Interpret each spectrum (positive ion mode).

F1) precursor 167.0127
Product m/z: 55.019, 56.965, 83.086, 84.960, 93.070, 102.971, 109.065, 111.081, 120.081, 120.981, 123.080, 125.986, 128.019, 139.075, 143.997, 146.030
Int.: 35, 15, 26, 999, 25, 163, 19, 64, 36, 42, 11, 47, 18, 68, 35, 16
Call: Reads as inorganic or metal-containing ion. Observed at 2.0 min.

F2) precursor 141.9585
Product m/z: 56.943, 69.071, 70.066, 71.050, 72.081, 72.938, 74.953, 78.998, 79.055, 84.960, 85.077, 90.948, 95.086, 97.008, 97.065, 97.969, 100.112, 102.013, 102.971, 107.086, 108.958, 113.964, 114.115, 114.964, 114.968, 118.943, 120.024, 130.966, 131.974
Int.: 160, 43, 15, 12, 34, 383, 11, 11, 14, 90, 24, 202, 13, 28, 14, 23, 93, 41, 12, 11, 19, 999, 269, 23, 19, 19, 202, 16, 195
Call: Reads as inorganic or metal-containing ion. Observed at 2.0 min.

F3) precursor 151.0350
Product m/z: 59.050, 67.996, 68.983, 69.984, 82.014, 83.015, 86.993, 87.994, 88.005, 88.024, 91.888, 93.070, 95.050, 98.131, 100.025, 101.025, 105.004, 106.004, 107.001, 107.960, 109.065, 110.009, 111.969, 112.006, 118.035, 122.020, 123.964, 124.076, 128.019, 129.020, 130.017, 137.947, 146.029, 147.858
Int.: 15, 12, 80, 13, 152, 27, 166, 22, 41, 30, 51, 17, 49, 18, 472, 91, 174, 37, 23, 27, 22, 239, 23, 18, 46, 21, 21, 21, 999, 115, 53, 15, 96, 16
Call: Likely magnesium adduct ion: MgC5H7N2O2+. Observed at 2.1 min.

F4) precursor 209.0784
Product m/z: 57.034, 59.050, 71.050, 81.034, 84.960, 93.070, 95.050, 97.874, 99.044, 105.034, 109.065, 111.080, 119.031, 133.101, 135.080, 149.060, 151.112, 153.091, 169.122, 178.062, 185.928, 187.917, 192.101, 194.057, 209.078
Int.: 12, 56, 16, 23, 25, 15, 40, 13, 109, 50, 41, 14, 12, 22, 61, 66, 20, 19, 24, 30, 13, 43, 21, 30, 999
assignment: C3H5O+ (C6H9NaO3 lost), C3H7O+ (C6H7NaO3 lost), C4H7O+ (C5H7NaO3 lost), C5H5O+ (C4H9NaO3 lost), -, C7H9+ (C2H5NaO4 lost), C6H7O+ (C3H7NaO3 lost), -, C5H7O2+ (C4H7NaO2 lost), C7H5O+ (C2H9NaO3 lost), C7H9O+ (C2H5NaO3 lost), C7H11O+ (C2H3NaO3 lost), -, -, C9H11O+ (H3NaO3 lost), C9H9O2+ (H5NaO2 lost), -, -, -, -, -, -, -, -, C9H14NaO4+ precursor
Call: C9H14NaO4+; most likely C9H14O4 as [M+Na]+. No structure assigned. A better scan would help confirm this. Observed at 2.2 min.

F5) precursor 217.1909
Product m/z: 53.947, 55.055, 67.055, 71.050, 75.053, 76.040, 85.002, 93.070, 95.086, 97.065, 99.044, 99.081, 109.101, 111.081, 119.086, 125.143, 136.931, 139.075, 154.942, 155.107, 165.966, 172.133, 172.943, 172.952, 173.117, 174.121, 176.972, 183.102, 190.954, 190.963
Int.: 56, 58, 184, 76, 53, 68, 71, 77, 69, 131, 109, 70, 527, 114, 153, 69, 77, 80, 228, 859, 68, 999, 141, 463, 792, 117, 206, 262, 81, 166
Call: Tentative composition C11H25N2O2+. Some main peaks are unassigned, so the spectrum may be mixed. Observed at 2.2 min.

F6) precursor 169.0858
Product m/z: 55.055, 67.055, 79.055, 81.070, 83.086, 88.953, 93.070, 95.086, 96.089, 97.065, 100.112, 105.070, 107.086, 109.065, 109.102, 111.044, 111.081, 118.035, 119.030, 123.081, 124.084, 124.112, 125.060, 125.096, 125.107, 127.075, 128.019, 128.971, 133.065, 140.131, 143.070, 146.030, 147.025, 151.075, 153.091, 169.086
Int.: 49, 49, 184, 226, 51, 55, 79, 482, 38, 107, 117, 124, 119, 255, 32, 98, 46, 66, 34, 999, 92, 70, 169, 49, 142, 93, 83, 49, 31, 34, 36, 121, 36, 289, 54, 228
assignment: C4H7+ (C5H6O3 lost), C5H7+ (C4H6O3 lost), C6H7+ (C3H6O3 lost), C6H9+ (C3H4O3 lost), C6H11+ (C3H2O3 lost), -, C7H9+ (C2H4O3 lost), C7H11+ (C2H2O3 lost), -, C6H9O+ (C3H4O2 lost), -, C8H9+ (CH2O2 + H2O lost), C8H11+ (CH2O3 lost), C7H9O+ (C2H4O2 lost), -, C6H7O2+ (C3H6O lost), C7H11O+ (C2H2O2 lost), -, -, C8H11O+ (CH2O2 lost), -, -, C7H9O2+ (C2H4O lost), C8H13O+ (CO2 lost), -, C7H11O2+ (C2H2O lost), -, -, -, -, -, -, -, C9H11O2+ (H2O lost), -, C9H13O3+ precursor
Call: C9H13O3+; most likely C9H12O3 as [M+H]+. No structure assigned. Observed at 2.2 min.

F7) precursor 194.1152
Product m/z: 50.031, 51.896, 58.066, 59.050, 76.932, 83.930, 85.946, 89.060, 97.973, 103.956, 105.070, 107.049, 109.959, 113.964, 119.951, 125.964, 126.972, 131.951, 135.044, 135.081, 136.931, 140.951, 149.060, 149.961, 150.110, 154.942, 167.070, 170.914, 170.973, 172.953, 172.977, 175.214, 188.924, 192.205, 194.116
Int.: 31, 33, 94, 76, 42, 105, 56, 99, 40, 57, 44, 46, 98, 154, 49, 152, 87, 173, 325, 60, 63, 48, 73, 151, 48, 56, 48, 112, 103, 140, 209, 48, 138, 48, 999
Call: Reads as inorganic or metal-containing ion. A better scan would help confirm this. Observed at 2.2 min.

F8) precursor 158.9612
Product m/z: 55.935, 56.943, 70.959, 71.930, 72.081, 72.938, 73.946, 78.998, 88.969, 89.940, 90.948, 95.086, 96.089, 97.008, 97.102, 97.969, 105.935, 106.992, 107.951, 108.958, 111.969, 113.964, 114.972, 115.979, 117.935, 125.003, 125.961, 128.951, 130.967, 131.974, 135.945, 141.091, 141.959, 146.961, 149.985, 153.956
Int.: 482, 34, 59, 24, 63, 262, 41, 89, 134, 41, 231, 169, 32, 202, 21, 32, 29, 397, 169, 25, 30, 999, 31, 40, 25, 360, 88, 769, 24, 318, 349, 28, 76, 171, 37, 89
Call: Reads as inorganic or metal-containing ion. Observed at 2.3 min.

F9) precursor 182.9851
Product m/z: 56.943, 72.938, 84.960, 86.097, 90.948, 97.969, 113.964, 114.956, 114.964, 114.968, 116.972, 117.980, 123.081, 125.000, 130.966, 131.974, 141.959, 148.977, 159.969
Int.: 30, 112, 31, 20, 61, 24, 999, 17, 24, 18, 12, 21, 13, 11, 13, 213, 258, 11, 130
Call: Reads as inorganic or metal-containing ion. Observed at 2.3 min.

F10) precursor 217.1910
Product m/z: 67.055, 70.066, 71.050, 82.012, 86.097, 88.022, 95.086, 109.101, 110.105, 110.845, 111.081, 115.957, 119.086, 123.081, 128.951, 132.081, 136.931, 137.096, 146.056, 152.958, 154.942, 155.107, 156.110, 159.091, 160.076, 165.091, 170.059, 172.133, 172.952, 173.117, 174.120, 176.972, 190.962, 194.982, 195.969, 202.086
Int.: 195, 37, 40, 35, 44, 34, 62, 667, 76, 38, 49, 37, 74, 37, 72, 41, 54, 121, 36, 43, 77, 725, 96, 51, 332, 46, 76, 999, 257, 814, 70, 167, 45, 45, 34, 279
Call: Tentative composition C11H25N2O2+. This ion alone may not settle the call. Some main peaks are unassigned, so the spectrum may be mixed. Observed at 2.4 min.

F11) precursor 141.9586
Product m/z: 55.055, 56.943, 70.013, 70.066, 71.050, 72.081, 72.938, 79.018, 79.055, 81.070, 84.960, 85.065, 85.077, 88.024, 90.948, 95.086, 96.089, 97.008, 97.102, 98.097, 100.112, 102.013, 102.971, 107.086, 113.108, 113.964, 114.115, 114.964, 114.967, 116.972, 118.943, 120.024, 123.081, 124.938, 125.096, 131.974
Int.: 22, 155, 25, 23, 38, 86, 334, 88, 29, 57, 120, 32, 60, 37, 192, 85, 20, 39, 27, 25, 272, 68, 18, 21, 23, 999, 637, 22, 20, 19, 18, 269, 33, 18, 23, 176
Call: Reads as inorganic or metal-containing ion. Observed at 2.4 min.

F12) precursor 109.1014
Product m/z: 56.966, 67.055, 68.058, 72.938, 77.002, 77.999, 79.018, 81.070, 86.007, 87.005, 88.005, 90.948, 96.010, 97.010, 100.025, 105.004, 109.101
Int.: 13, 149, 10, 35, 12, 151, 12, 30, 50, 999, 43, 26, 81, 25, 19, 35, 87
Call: Composition C8H13+; not identified further. A better scan would help confirm this. Some main peaks are unassigned, so the spectrum may be mixed. Observed at 2.4 min.

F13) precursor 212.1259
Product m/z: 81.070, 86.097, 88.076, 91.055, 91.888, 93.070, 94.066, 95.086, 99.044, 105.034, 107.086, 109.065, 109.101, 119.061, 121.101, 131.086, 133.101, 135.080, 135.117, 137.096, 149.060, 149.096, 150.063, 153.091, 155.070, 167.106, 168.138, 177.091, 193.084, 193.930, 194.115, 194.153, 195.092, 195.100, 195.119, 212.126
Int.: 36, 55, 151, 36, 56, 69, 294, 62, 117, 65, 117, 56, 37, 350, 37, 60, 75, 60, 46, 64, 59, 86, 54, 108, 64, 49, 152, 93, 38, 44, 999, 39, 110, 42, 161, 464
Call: Neutral losses: H2O to 194.115, CO2 to 168.138. By mass alone: 88.076 C4H10NO+, 86.097 C5H12N+. No confident formula. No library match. Observed at 2.5 min.

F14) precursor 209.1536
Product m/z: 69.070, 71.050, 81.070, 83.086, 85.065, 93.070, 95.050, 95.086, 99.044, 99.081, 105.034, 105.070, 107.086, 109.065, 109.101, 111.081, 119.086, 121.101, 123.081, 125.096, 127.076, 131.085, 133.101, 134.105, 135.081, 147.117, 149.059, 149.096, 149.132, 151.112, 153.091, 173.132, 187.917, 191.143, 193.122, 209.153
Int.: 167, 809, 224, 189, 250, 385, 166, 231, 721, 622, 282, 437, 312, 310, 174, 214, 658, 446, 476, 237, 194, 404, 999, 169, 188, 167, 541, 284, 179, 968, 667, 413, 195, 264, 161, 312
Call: Neutral losses: H2O to 191.143, 2 H2O to 173.132, C4H8 to 153.091, C2H4O2 to 149.132. By mass alone: 151.112 C10H15O+, 149.132 C11H17+, 149.096 C10H13O+, 135.081 C9H11O+, 133.101 C10H13+, 127.076 C7H11O2+, 125.096 C8H13O+, 123.081 C8H11O+, 121.101 C9H13+, 119.086 C9H11+, 111.081 C7H11O+, 109.101 C8H13+, 109.065 C7H9O+, 107.086 C8H11+, 105.070 C8H9+, 99.081 C6H11O+, 99.044 C5H7O2+, 95.086 C7H11+, 95.050 C6H7O+, 93.070 C7H9+, 85.065 C5H9O+, 83.086 C6H11+, 81.070 C6H9+, 69.070 C5H9+. No confident formula. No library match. Observed at 2.5 min.

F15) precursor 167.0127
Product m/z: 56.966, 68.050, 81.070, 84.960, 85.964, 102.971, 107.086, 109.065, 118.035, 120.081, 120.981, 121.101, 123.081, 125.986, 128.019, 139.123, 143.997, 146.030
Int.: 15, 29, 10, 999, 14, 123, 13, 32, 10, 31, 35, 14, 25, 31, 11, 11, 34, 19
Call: Reads as inorganic or metal-containing ion. Observed at 2.5 min.

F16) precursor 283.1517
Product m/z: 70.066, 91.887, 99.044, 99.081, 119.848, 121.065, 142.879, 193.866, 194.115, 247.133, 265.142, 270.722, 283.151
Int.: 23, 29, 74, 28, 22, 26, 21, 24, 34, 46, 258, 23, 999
assignment: -, -, C5H7O2+ (C8H17NaO3 lost), C6H11O+ (C7H13NaO4 lost), -, C8H9O+ (C5H15NaO4 lost), -, -, -, -, C13H22NaO4+ (H2O lost), -, C13H24NaO5+ precursor
Call: C13H24NaO5+; most likely C13H24O5 as [M+Na]+. No structure assigned. A better scan would help confirm this. Observed at 2.5 min.

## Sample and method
Species: Homo sapiens
Mass spectrometer: Q Exactive
Study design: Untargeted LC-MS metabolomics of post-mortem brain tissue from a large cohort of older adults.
Sample: material: brain tissue
Dataset: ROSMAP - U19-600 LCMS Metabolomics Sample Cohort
